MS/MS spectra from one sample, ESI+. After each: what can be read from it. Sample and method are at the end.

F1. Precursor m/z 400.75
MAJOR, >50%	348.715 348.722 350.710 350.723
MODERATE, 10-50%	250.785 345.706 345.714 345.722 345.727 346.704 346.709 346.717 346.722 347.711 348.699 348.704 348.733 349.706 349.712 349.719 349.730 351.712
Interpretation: Likely inorganic or metal-containing ion. A better scan would help confirm this. Estimated probability 0.78. Eluted at 1899 s.

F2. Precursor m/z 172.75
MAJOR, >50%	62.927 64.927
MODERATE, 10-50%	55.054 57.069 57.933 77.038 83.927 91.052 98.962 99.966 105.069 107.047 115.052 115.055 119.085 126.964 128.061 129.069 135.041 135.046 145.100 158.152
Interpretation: No confident match or formula. Eluted at 1902 s.

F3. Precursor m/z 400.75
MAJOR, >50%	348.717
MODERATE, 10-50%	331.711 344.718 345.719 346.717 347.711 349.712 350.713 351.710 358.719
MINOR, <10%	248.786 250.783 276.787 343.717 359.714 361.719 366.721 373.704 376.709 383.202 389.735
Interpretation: Likely inorganic or metal-containing ion. Estimated probability 0.80. Eluted at 1900 s.

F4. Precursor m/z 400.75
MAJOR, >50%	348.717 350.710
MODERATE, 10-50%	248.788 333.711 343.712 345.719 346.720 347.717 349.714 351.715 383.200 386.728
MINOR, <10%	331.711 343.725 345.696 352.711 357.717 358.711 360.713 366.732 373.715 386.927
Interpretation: Likely inorganic or metal-containing ion. Estimated probability 0.80. Eluted at 1901 s.

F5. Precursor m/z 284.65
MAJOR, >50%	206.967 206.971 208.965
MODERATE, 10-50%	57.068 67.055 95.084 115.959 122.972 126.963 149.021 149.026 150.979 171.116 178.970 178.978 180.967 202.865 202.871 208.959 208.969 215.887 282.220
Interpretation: Likely inorganic or metal-containing ion. Estimated probability 0.80. Eluted at 1900 s.

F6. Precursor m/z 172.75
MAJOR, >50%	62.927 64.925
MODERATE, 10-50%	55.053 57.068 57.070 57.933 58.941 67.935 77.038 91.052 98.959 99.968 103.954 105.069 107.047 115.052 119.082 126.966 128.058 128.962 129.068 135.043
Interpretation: Not annotated. Eluted at 1901 s.

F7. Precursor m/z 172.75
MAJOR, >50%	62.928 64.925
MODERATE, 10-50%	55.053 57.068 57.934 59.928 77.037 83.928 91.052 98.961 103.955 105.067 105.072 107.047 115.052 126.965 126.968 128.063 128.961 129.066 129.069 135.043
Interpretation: Unknown. Eluted at 1900 s.

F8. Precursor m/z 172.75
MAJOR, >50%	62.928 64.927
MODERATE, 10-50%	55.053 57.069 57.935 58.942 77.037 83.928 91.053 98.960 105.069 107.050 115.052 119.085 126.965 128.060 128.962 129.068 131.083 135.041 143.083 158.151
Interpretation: No annotation. Eluted at 1899 s.

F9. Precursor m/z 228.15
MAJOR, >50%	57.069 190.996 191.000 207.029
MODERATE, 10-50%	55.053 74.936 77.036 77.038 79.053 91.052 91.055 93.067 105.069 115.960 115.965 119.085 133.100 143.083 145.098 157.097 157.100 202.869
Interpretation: Fragments with one fitting formula: 91.055 C7H7+. Eluted at 1903 s.

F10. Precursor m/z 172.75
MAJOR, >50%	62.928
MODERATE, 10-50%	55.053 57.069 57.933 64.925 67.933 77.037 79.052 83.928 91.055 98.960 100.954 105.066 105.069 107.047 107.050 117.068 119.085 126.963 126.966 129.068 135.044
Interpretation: Unknown. Eluted at 1903 s.

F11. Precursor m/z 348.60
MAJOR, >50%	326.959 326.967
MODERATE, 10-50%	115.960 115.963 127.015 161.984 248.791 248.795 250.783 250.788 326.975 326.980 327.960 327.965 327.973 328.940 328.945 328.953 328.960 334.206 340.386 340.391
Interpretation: Likely inorganic or metal-containing ion. Estimated probability 0.65. Eluted at 1903 s.

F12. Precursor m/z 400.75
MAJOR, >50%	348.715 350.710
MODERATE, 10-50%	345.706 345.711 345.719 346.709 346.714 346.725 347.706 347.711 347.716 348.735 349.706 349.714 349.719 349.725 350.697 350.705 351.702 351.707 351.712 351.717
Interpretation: Likely inorganic or metal-containing ion. Estimated probability 0.65. Eluted at 1903 s.

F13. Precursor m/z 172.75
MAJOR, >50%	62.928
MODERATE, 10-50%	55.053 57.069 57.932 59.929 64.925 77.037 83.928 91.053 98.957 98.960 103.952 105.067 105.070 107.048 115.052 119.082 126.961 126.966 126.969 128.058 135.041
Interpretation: Unassigned. Eluted at 1900 s.

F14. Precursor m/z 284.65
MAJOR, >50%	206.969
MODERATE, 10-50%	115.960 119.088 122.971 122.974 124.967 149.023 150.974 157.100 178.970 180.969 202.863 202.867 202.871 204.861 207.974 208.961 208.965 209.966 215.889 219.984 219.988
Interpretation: Likely inorganic or metal-containing ion. Estimated probability 0.65. Eluted at 1899 s.

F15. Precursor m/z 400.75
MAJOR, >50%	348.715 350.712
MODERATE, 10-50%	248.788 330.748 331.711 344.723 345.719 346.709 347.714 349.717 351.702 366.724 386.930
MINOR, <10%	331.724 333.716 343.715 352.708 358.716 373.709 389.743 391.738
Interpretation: Likely inorganic or metal-containing ion. Estimated probability 0.80. Eluted at 1903 s.

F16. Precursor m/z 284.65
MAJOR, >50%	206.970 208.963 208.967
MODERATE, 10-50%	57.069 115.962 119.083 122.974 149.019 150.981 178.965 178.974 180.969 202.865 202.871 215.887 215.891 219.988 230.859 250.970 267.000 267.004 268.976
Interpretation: Likely inorganic or metal-containing ion. Estimated probability 0.65. Eluted at 1901 s.

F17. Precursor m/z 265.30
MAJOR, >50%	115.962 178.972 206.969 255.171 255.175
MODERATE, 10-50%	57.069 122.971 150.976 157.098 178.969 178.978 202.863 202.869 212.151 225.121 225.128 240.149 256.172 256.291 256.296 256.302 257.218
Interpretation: Unassigned. Eluted at 1900 s.

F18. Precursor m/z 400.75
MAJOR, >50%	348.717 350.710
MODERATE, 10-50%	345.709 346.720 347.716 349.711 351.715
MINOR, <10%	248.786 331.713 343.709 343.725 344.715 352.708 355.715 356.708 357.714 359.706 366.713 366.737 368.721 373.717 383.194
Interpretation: Likely inorganic or metal-containing ion. Estimated probability 0.80. Eluted at 1902 s.

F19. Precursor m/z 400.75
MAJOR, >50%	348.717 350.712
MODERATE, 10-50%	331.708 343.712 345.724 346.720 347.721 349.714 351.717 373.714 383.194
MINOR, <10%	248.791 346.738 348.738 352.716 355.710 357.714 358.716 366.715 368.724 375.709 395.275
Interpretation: Likely inorganic or metal-containing ion. A better scan would help confirm this. Estimated probability 0.78. Eluted at 1901 s.

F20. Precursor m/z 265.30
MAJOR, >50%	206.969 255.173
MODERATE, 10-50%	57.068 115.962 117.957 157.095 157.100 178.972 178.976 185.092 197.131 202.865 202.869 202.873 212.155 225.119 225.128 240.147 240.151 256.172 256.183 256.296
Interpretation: Unknown. Eluted at 1900 s.

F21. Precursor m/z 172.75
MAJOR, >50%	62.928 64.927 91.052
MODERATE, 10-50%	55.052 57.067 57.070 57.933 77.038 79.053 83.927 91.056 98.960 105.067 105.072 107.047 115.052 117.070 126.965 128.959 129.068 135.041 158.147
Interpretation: Unknown. Eluted at 1902 s.

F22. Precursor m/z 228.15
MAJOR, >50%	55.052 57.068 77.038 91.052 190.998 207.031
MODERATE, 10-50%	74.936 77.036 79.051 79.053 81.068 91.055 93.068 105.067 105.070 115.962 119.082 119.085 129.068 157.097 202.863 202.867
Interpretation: Fragments with one fitting formula: 105.070 C8H9+, 91.055 C7H7+. Eluted at 1904 s.

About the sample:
Organism listed for the study: Water
Material: drinking water passive sampler extract
Method: in-house method, reversed-phase LC-HRMS
MassIVE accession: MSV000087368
